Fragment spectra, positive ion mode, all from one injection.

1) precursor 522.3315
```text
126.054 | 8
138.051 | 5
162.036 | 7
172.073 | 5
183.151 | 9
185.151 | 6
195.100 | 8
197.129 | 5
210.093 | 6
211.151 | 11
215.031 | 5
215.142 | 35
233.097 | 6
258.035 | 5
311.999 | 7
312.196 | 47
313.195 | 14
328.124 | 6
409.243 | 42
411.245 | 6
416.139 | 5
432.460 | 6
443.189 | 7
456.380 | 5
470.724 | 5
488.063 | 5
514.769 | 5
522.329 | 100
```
C26H44N5O6+; most likely C26H43N5O6 as [M+H]+. No structure assigned. This scan alone may not settle the call. Estimated probability 0.88. RT = 150 s.
Ranked candidates for C26H43N5O6 [M+H]+: CCC(C)C(N)C(=O)N1CCCC1C(=O)N1CCCC1C(=O)N1CCCC1C(=O)NC(C(=O)O)C(C)C (in silico) 7%; CC(C)CC(N)C(=O)N1CCCC1C(=O)N1CCCC1C(=O)N1CCCC1C(=O)NC(C(=O)O)C(C)C (in silico) 6%; none of these 87%

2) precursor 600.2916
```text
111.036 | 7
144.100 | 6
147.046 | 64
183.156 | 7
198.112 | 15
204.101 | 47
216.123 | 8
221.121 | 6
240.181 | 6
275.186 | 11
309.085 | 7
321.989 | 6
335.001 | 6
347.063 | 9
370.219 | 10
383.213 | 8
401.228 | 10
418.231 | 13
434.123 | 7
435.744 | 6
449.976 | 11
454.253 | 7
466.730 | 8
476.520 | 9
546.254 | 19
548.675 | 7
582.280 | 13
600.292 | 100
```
Losses from the precursor: H2O to 582.280. C31H42N3O9+; most likely C31H41N3O9 as [M+H]+. No structure assigned. This scan alone may not settle the call. Estimated probability 0.88. RT = 164 s.
Ranked candidates for C31H41N3O9 [M+H]+: O=C(C=Cc1ccc(O)cc1)NCCCN(CCCCNCC(=O)C(O)C(O)C(O)CO)C(=O)C=Cc1ccc(O)cc1 (in silico) 12%; none of these 88%

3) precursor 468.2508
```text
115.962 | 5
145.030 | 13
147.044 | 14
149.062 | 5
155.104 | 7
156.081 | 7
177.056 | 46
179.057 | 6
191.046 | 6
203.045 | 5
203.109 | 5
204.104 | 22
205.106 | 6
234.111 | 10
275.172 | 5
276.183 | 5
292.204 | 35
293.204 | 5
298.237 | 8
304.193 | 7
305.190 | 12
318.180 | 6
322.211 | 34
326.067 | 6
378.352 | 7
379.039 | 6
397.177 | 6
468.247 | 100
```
Main product ions: 322.211 C17H28N3O3+, 177.056 C10H9O3+, 147.044 C9H7O2+, 145.030 C9H5O2+. [M+H]+ of C26H33N3O5; a weak lead is COc1cc(C=CC(=O)NCCCCNCCCNC(=O)C=Cc2ccc(O)cc2)ccc1O or something close to it. Estimated probability 0.51. RT = 169 s.
Ranked candidates for C26H33N3O5 [M+H]+: COc1cc(C=CC(=O)NCCCCNCCCNC(=O)C=Cc2ccc(O)cc2)ccc1O 34%; COc1cc(C=CC(=O)N(CCCCN)CCCNC(=O)C=Cc2ccc(O)cc2)ccc1O 10%; COc1cc(C=CC(=O)NCCCNCCCCNC(=O)C=Cc2ccc(O)cc2)ccc1O 10%; COc1cc(C=CC(=O)N(CCCN)CCCCNC(=O)C=Cc2ccc(O)cc2)ccc1O 9%; COc1cc(C=CC(=O)NCCCN(CCCCN)C(=O)C=Cc2ccc(O)cc2)ccc1O 6%; none of these 31%

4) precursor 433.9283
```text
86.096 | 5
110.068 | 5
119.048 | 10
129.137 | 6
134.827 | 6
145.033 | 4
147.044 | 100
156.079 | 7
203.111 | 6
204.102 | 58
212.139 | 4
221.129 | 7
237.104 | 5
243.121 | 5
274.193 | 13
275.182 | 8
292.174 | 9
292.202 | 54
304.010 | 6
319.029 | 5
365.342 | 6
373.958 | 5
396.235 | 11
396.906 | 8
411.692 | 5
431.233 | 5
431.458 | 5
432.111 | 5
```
Fragments with one fitting formula: 129.137 C7H17N2+, 86.096 C5H12N+. RT = 168 s

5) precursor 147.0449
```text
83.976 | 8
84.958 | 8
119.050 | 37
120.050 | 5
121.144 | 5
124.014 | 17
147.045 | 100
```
Losses from the precursor: CO to 119.050. The ion is C9H7O2+. RT = 167 s

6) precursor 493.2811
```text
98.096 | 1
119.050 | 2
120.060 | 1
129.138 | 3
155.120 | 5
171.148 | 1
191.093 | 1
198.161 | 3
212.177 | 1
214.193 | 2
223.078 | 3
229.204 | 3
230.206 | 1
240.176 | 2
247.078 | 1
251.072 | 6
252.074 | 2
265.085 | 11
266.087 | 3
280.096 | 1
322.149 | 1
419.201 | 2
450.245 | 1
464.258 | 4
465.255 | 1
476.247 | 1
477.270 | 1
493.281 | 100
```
Main product ions: 464.258 C27H34N3O4+, 280.096 C17H14NO3+, 265.085 C17H13O3+, 240.176 C17H22N+, 129.138 C7H17N2+, 119.050 C8H7O+. [M+H]+ of C28H36N4O4; a weak lead is O=C1CC2NCCCNCCCCN(CCCN1)C(=O)C1c3c(cccc32)OC1c1ccc(O)cc1 or something close to it. Estimated probability 0.50. RT = 147 s.
Ranked candidates for C28H36N4O4 [M+H]+: O=C1C2c3cc(ccc3OC2c2ccc(O)cc2)C2CC(O)=NCCCN1CCCCNCCCN2 27%; O=C1CC2NCCCNCCCCN(CCCN1)C(=O)C=Cc1ccc(O)c(c1)Oc1ccc2cc1 15%; O=C1CC2NCCCNCCCCN(CCCN1)C(=O)C1c3c(cccc32)OC1c1ccc(O)cc1 14%; none of these 44%

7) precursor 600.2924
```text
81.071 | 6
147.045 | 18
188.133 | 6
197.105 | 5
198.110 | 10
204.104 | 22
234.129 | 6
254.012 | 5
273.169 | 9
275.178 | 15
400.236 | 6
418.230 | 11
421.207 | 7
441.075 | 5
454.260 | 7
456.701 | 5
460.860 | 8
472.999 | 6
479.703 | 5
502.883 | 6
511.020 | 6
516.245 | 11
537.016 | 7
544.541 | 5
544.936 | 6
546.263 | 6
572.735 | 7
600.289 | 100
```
Losses from the precursor: 3 H2O to 546.263. Tentative composition C31H42N3O9+. This scan alone may not settle the call. RT = 165 s

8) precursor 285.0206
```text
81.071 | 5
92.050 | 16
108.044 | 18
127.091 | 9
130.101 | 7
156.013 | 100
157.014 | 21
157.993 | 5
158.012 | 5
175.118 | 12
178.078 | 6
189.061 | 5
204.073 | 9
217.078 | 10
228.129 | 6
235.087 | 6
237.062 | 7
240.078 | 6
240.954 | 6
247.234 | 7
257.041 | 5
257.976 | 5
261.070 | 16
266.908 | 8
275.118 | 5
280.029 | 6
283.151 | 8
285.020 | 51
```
Fragment formulas: 156.013 C6H6NO2S+, 108.044 C6H6NO+, 92.050 C6H6N+. Tentatively Sulfaclozine, Nc1ccc(S(=O)(=O)Nc2cncc(Cl)n2)cc1 (C10H9ClN4O2S, [M+H]+). Estimated probability 0.56. RT = 152 s.
Ranked candidates for C10H9ClN4O2S [M+H]+: Sulfaclozine, Nc1ccc(S(=O)(=O)Nc2cncc(Cl)n2)cc1 56%; Sulfachloropyridazine, Nc1ccc(S(=O)(=O)Nc2ccc(Cl)nn2)cc1 37%; none of these 7%

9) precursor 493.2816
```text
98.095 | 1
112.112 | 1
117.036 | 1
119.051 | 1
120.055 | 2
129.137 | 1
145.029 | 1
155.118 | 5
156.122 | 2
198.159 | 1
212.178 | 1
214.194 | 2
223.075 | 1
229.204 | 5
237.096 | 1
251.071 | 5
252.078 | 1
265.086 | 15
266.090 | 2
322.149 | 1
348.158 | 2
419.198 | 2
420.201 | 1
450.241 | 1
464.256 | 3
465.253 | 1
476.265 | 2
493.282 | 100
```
Peaks explained: 265.086 C17H13O3+, 251.071 C16H11O3+, 229.204 C11H25N4O+. [M+H]+ of C28H36N4O4; a weak lead is O=C1CC2NCCCNCCCCN(CCCN1)C(=O)C1c3c(cccc32)OC1c1ccc(O)cc1 or something close to it. Estimated probability 0.51. RT = 148 s.
Ranked candidates for C28H36N4O4 [M+H]+: O=C1C2c3cc(ccc3OC2c2ccc(O)cc2)C2CC(O)=NCCCN1CCCCNCCCN2 27%; O=C1CC2NCCCNCCCCN(CCCN1)C(=O)C=Cc1ccc(O)c(c1)Oc1ccc2cc1 15%; O=C1CC2NCCCNCCCCN(CCCN1)C(=O)C1c3c(cccc32)OC1c1ccc(O)cc1 14%; none of these 44%

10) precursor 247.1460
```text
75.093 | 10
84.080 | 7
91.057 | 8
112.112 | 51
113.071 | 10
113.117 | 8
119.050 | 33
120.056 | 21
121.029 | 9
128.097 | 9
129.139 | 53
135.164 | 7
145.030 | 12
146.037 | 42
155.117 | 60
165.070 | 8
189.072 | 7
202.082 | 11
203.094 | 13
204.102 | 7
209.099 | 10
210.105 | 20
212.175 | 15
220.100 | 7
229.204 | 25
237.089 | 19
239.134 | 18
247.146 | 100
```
Tentative composition C14H19N2O2+. This scan alone may not settle the call. Estimated probability 0.71. RT = 148 s

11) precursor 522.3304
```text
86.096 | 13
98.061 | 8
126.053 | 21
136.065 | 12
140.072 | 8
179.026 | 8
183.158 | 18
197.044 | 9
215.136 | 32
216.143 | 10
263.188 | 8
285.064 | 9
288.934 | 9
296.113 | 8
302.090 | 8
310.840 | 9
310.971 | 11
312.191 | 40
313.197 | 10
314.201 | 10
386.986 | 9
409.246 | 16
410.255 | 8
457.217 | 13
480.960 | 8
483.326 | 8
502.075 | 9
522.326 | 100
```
The ion is C26H44N5O6+. This scan alone may not settle the call. RT = 149 s

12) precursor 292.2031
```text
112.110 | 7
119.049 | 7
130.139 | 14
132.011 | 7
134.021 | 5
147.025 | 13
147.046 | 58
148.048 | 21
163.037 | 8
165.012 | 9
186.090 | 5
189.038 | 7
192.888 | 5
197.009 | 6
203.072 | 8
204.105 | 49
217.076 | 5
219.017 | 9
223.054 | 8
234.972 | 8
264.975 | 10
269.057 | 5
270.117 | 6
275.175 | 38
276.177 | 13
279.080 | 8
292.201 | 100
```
Losses from the precursor: NH3 to 275.175. Fragment formulas: 275.175 C16H23N2O2+, 119.049 C8H7O+. Tentative composition C16H26N3O2+. Some main peaks are unassigned, so the spectrum may be mixed. RT = 167 s

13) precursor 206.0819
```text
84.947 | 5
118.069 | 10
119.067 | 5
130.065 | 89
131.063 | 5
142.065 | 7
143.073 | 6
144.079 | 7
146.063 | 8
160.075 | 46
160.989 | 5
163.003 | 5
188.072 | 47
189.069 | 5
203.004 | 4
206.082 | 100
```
Losses from the precursor: H2O to 188.072, CH2O2 to 160.075. Tentatively Indolelactic acid, O=C(O)C(O)Cc1c[nH]c2ccccc12 (C11H11NO3, [M+H]+). This scan alone may not settle the call. Estimated probability 0.60. RT = 155 s.
Ranked candidates for C11H11NO3 [M+H]+: Indolelactic acid, O=C(O)C(O)Cc1c[nH]c2ccccc12 60%; 2-hydroxy-3-(1H-indol-7-yl)propanoic acid, O=C(O)C(O)Cc1cccc2cc[nH]c12 9%; none of these 31%

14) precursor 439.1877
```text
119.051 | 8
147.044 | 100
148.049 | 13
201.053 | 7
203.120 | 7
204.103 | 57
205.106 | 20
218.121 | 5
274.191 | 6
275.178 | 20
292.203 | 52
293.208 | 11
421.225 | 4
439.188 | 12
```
Tentative composition C24H27N2O6+. This scan alone may not settle the call. Estimated probability 0.74. RT = 165 s

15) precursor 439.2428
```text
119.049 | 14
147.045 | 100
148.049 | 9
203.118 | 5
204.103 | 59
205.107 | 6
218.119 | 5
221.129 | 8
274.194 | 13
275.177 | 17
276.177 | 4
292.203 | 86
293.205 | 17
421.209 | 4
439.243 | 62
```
Likely Dicoumaroyl Spermidine, O=C(C=Cc1ccc(O)cc1)NCCCCNCCCNC(=O)C=Cc1ccc(O)cc1 or a close isomer (C25H31N3O4, [M+H]+). The selected precursor is its M+1 isotope peak. Estimated probability 0.74. RT = 167 s

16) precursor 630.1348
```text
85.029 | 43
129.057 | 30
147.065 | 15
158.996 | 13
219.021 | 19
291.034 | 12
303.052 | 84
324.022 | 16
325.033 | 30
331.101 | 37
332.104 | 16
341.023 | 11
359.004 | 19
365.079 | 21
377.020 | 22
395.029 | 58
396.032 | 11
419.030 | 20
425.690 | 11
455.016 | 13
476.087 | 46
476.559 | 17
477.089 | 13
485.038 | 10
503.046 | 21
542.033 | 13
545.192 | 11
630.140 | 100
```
Fragments with one fitting formula: 85.029 C4H5O2+. RT = 164 s

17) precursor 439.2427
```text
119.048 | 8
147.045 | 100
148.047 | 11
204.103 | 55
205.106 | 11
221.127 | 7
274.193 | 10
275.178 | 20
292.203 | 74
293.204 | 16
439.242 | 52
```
Likely Dicoumaroyl Spermidine, O=C(C=Cc1ccc(O)cc1)NCCCCNCCCNC(=O)C=Cc1ccc(O)cc1 or a close isomer (C25H31N3O4, [M+H]+). The selected precursor is its M+1 isotope peak. Estimated probability 0.76. RT = 166 s

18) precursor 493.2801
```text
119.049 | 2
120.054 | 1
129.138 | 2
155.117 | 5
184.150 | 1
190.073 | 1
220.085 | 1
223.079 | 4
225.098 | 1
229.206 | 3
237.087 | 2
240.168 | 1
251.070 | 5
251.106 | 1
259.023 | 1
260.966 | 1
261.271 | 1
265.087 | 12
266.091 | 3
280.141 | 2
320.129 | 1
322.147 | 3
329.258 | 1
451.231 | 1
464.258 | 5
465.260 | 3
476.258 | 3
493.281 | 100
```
Losses from the precursor: C3H6 to 451.231. [M+H]+ of C28H36N4O4; a weak lead is O=C1C2c3cc(ccc3OC2c2ccc(O)cc2)C2CC(O)=NCCCN1CCCCNCCCN2 or something close to it. This scan alone may not settle the call. Estimated probability 0.51. RT = 147 s.
Ranked candidates for C28H36N4O4 [M+H]+: O=C1C2c3cc(ccc3OC2c2ccc(O)cc2)C2CC(O)=NCCCN1CCCCNCCCN2 34%; O=C1CC2NCCCNCCCCN(CCCN1)C(=O)C1c3c(cccc32)OC1c1ccc(O)cc1 10%; O=C1CC2NCCCNCCCCN(CCCN1)C(=O)C=Cc1ccc(O)c(c1)Oc1ccc2cc1 5%; none of these 51%

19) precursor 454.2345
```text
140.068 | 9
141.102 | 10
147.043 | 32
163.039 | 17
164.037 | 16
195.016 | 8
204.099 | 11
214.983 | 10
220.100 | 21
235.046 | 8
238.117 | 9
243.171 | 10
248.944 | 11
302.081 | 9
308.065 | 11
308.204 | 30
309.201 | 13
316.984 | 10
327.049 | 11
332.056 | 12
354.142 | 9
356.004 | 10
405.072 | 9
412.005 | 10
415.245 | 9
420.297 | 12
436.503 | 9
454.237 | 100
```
Main product ions: 243.171 C12H23N2O3+, 204.099 C7H14N3O4+, 163.039 C9H7O3+, 141.102 C7H13N2O+. Tentative composition C25H32N3O5+. RT = 156 s

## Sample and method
Organism: Homo sapiens
Mass spectrometer: impact
Extract: ethanol-water (9:1)
Method: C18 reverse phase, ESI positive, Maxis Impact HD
Material: feces
Time: day 2
Clinical group: healthy
Study: Malawi Legume Study
Keywords: Stool, metabolomics
Accession: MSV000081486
